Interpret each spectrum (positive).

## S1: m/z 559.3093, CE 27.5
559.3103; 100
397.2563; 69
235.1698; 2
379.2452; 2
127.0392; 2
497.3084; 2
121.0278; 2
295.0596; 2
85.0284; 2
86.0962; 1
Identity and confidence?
Tentative composition C26H48NaO11+.
Assigned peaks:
- 397.2563: C20H38NaO6+ (C6H10O5 lost)
- 559.3103: C26H48NaO11+ precursor

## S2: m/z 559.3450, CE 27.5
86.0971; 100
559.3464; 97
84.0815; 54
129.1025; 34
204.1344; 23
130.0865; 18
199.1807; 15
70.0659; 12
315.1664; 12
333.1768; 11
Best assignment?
Tentative composition C25H47N6O8+.
Assigned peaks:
- 70.0659: C4H8N+
- 84.0815: C5H10N+
- 86.0971: C5H12N+
- 129.1025: C6H13N2O+
- 130.0865: C6H12NO2+
- 199.1807: C11H23N2O+
- 204.1344: C8H18N3O3+
- 315.1664: C13H23N4O5+
- 333.1768: C13H25N4O6+
- 559.3464: C25H47N6O8+ precursor

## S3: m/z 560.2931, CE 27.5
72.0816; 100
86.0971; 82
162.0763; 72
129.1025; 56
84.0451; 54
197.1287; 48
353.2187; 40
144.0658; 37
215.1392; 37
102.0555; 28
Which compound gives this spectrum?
Tentative composition C24H42N5O10+.
Assigned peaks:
- 72.0816: C4H10N+
- 84.0451: C4H6NO+
- 86.0971: C5H12N+
- 102.0555: C4H8NO2+
- 129.1025: C6H13N2O+
- 144.0658: C6H10NO3+
- 162.0763: C6H12NO4+
- 197.1287: C10H17N2O2+
- 215.1392: C10H19N2O3+

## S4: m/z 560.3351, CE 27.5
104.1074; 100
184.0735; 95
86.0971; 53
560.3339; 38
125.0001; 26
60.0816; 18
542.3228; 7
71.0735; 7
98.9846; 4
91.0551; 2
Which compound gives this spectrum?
Likely formula C28H50NO8P ([M+H]+, ion C28H51NO8P+). Class: Glycerophospholipids.
Assigned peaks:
- 60.0816: C3H10N+
- 86.0971: C5H12N+
- 104.1074: C5H14NO+
- 125.0001: C2H6O4P+
- 184.0735: C5H15NO4P+
- 560.3339: C28H51NO8P+ precursor

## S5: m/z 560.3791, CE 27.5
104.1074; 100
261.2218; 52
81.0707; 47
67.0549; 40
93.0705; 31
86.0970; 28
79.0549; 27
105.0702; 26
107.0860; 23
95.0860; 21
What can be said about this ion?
Low-mass fragments fit 107.0860 C8H11+, 105.0702 C8H9+, 104.1074 C5H14NO+, 95.0860 C7H11+, 93.0705 C7H9+, 86.0970 C5H12N+, 79.0549 C6H7+. Often a marker: 104.1074 (choline), 86.0970 (leucine or isoleucine immonium); isomers are possible. No formula scored well. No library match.

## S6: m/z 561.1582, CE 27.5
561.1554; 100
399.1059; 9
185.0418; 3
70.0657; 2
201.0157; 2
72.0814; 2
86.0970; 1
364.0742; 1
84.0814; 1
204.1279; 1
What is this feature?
Mass differences fit C6H10O5 to 399.1059. Low-mass fragments fit 86.0970 C5H12N+, 84.0814 C5H10N+, 70.0657 C4H8N+. Often a marker: 70.0657 (proline immonium); isomers are possible. No formula scored well. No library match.

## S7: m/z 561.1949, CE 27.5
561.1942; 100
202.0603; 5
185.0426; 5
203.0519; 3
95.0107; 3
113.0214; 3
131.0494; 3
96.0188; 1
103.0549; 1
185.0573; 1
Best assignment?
Likely COc1ccc(C(OC2OC(CO)C(O)C(O)C2O)C(CO)Oc2ccc(C=CCO)cc2OC)cc1O or a close isomer (C26H34O12, [M+Na]+).
Structure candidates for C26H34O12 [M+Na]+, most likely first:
- COc1ccc(C(OC2OC(CO)C(O)C(O)C2O)C(CO)Oc2ccc(C=CCO)cc2OC)cc1O: 18%
- COc1cc(C(O)C(COC2OC(CO)C(O)C(O)C2O)Oc2ccc(C=CCO)cc2OC)ccc1O: 10%
- none of these: 72%
Assigned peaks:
- 95.0107: C3H4NaO2+
- 103.0549: C8H7+
- 113.0214: C3H6NaO3+
- 131.0494: C9H7O+
- 185.0426: C6H10NaO5+
- 185.0573: C10H10NaO2+
- 202.0603: C10H11NaO3+•
- 203.0519: C6H12NaO6+
- 561.1942: C26H34NaO12+ precursor

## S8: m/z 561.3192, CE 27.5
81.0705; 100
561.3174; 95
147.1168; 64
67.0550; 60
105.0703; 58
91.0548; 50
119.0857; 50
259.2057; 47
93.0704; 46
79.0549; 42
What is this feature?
Low-mass fragments fit 147.1168 C11H15+, 119.0857 C9H11+, 105.0703 C8H9+, 93.0704 C7H9+, 91.0548 C7H7+, 81.0705 C6H9+. Often a marker: 91.0548 (benzyl or tropylium); isomers are possible. No formula scored well. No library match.

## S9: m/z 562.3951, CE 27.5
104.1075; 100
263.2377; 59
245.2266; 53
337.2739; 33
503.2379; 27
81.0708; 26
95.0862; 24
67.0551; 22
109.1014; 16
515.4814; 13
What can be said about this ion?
Tentative formulas, best first: C29H56NO9+ 0.54. Under C29H56NO9+: fragment formulas: 337.2739 C21H37O3+, 263.2377 C18H31O+, 245.2266 C18H29+, 109.1014 C8H13+, 104.1075 C5H14NO+, 95.0862 C7H11+, 81.0708 C6H9+, 67.0551 C5H7+. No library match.

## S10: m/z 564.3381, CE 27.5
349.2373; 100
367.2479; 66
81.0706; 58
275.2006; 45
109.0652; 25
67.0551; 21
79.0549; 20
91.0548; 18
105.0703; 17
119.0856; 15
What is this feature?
Likely formula C27H46O11 ([M+NH4]+, ion C27H50NO11+).
Assigned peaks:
- 67.0551: C5H7+
- 79.0549: C6H7+
- 81.0706: C6H9+
- 91.0548: C7H7+
- 105.0703: C8H9+
- 109.0652: C7H9O+
- 119.0856: C9H11+
- 275.2006: C18H27O2+
- 367.2479: C21H35O5+ (C6H15NO6 lost)

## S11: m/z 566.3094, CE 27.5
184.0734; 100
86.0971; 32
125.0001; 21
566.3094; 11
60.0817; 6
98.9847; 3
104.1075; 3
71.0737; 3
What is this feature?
Tentative formulas, best first: C26H49NO10P+ 0.62; C31H45NNaO7+ 0.32. If right, neutral C26H48NO10P, [M+H]+. Under C26H49NO10P+: fragments: 184.0734 C5H15NO4P+, 125.0001 C2H6O4P+, 86.0971 C5H12N+, 60.0817 C3H10N+. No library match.

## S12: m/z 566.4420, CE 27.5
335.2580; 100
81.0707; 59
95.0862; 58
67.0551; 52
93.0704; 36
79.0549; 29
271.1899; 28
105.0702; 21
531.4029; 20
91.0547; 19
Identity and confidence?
Tentative composition C33H60NO6+.
Assigned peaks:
- 67.0551: C5H7+
- 79.0549: C6H7+
- 81.0707: C6H9+
- 91.0547: C7H7+
- 93.0704: C7H9+
- 95.0862: C7H11+
- 105.0702: C8H9+
- 271.1899: C15H27O4+
- 335.2580: C21H35O3+

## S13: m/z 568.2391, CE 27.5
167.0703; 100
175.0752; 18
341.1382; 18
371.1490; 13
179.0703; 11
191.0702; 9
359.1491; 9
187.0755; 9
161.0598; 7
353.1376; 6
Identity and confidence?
Tentatively Scorzonoside, COc1cc(C2Oc3c(OC)cc(C=CCO)cc3C2CO)cc(OC)c1OC1OC(CO)C(O)C(O)C1O or a related isomer (C27H34O12, [M+NH4]+). Class: 2-arylbenzofuran flavonoids.
Structure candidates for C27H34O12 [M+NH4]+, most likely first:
- Scorzonoside, COc1cc(C2Oc3c(OC)cc(C=CCO)cc3C2CO)cc(OC)c1OC1OC(CO)C(O)C(O)C1O: 13%
- COc1cc(C2Oc3c(OC)cc(C=CCO)cc3C2COC2OC(CO)C(O)C(O)C2O)cc(OC)c1O: 4%
- none of these: 83%
Assigned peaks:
- 161.0598: C10H9O2+
- 167.0703: C9H11O3+
- 175.0752: C11H11O2+
- 179.0703: C10H11O3+
- 187.0755: C12H11O2+
- 191.0702: C11H11O3+
- 341.1382: C20H21O5+
- 359.1491: C20H23O6+
- 371.1490: C21H23O6+ (C6H15NO6 lost)

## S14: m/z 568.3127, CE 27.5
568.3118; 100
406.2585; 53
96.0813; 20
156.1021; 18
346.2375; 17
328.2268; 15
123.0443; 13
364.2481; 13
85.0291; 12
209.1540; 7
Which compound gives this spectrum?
Low-mass fragments fit 156.1021 C8H14NO2+, 123.0443 C7H7O2+, 96.0813 C6H10N+, 85.0291 C4H5O2+. Tentative formulas, best first: C29H46NO10+ 0.39. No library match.

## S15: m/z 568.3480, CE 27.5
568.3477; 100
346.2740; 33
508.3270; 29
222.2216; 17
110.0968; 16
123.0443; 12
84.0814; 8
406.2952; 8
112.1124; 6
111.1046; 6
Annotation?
Tentative composition C30H50NO9+.
Assigned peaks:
- 84.0814: C5H10N+
- 110.0968: C7H12N+
- 112.1124: C7H14N+
- 123.0443: C7H7O2+
- 222.2216: C15H28N+
- 346.2740: C22H36NO2+
- 406.2952: C24H40NO4+ (C6H10O5 lost)
- 508.3270: C28H46NO7+ (C2H4O2 lost)
- 568.3477: C30H50NO9+ precursor

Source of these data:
Species named by the depositors: Pinellia ternata
Acquired on: Q Exactive
Title: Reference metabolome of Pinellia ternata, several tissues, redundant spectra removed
